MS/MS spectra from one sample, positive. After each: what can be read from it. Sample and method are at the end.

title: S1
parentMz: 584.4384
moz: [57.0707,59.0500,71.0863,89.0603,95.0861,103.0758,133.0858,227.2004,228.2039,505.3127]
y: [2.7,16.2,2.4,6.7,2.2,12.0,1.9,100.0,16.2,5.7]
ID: Low-mass fragments fit 103.0758 C5H11O2+, 89.0603 C4H9O2+, 59.0500 C3H7O+. Observed at 25.0 min.

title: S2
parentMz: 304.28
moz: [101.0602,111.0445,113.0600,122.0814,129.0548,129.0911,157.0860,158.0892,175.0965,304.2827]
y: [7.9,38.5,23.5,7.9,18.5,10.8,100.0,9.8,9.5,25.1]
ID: Low-mass fragments fit 101.0602 C5H9O2+. Observed at 25.0 min.

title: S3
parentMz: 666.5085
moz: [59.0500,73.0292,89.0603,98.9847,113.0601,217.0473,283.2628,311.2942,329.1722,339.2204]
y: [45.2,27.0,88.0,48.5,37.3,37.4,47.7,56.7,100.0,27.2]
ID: Low-mass fragments fit 113.0601 C6H9O2+, 89.0603 C4H9O2+, 73.0292 C3H5O2+, 59.0500 C3H7O+. Commonly read as 89.0603 (polyethylene glycol unit), though other structures fit. Observed at 25.0 min.

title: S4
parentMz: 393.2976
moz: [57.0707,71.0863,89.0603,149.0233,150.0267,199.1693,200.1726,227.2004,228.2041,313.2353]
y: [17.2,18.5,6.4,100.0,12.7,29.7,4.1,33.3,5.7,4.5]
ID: Low-mass fragments fit 89.0603 C4H9O2+, 71.0863 C5H11+, 57.0707 C4H9+. Observed at 25.0 min.

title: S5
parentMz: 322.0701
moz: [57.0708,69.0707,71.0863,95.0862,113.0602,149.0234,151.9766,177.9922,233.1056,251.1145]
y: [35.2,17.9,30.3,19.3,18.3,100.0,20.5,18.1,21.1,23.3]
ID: Low-mass fragments fit 113.0602 C6H9O2+, 95.0862 C7H11+, 71.0863 C5H11+, 69.0707 C5H9+. Observed at 25.0 min.

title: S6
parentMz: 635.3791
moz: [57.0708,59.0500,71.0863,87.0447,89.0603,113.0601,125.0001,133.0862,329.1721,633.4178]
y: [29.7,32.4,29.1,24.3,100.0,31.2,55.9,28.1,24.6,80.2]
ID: Low-mass fragments fit 133.0862 C6H13O3+, 113.0601 C6H9O2+, 89.0603 C4H9O2+, 87.0447 C4H7O2+, 71.0863 C5H11+. Commonly read as 133.0862 (polyethylene glycol unit), 89.0603 (polyethylene glycol unit), though other structures fit. Observed at 25.0 min.

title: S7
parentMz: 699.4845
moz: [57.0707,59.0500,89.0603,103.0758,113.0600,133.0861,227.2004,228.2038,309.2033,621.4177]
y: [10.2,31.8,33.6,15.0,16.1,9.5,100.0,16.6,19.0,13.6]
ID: Low-mass fragments fit 133.0861 C6H13O3+, 113.0600 C6H9O2+, 103.0758 C5H11O2+, 89.0603 C4H9O2+, 59.0500 C3H7O+, 57.0707 C4H9+. Commonly read as 89.0603 (polyethylene glycol unit), though other structures fit. Observed at 25.0 min.

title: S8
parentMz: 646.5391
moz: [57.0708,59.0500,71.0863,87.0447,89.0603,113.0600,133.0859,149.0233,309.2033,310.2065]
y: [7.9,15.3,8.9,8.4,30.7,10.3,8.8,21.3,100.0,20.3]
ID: Low-mass fragments fit 113.0600 C6H9O2+, 89.0603 C4H9O2+, 87.0447 C4H7O2+, 71.0863 C5H11+, 59.0500 C3H7O+. Commonly read as 89.0603 (polyethylene glycol unit), though other structures fit. Observed at 25.0 min.

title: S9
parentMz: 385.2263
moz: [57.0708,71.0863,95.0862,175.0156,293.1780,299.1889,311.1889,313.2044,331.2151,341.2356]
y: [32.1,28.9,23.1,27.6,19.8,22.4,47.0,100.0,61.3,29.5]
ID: Low-mass fragments fit 95.0862 C7H11+, 71.0863 C5H11+. Observed at 25.0 min.

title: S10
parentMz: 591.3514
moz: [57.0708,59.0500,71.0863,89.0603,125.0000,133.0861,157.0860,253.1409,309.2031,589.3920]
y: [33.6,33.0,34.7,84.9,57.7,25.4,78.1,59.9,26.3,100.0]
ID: Low-mass fragments fit 133.0861 C6H13O3+, 89.0603 C4H9O2+, 71.0863 C5H11+, 59.0500 C3H7O+. Commonly read as 133.0861 (polyethylene glycol unit), 89.0603 (polyethylene glycol unit), though other structures fit. Observed at 25.0 min.

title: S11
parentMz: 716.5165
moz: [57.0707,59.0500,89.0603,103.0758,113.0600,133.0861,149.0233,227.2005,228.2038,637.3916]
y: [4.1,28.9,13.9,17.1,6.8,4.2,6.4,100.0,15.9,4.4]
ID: Low-mass fragments fit 113.0600 C6H9O2+, 103.0758 C5H11O2+, 89.0603 C4H9O2+, 59.0500 C3H7O+. Observed at 25.0 min.

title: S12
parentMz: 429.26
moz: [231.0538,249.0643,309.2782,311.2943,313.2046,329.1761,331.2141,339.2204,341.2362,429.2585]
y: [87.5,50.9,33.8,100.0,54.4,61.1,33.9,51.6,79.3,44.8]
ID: No annotation. Observed at 25.0 min.

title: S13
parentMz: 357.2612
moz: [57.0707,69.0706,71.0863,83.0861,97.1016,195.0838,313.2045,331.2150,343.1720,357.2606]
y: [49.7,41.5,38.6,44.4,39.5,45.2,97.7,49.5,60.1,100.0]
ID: Low-mass fragments fit 97.1016 C7H13+, 83.0861 C6H11+, 71.0863 C5H11+, 69.0706 C5H9+, 57.0707 C4H9+. Observed at 25.0 min.

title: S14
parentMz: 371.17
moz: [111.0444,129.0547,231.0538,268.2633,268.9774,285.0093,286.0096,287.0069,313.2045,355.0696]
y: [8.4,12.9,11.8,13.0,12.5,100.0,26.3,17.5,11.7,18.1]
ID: Reads as siloxane background ion. Observed at 25.0 min.

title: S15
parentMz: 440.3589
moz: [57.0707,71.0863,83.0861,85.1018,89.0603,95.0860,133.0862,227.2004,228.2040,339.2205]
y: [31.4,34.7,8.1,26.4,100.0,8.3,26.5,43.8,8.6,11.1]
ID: Low-mass fragments fit 133.0862 C6H13O3+, 95.0860 C7H11+, 89.0603 C4H9O2+, 85.1018 C6H13+, 83.0861 C6H11+, 71.0863 C5H11+, 57.0707 C4H9+. Commonly read as 133.0862 (polyethylene glycol unit), 89.0603 (polyethylene glycol unit), though other structures fit. Observed at 25.0 min.

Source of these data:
Source: Theonella swinhoei
Mass spectrometer: Q Exactive
Preparation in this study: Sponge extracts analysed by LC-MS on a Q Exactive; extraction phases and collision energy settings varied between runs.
Title: Theonella swinhoei (white chemotype)
MassIVE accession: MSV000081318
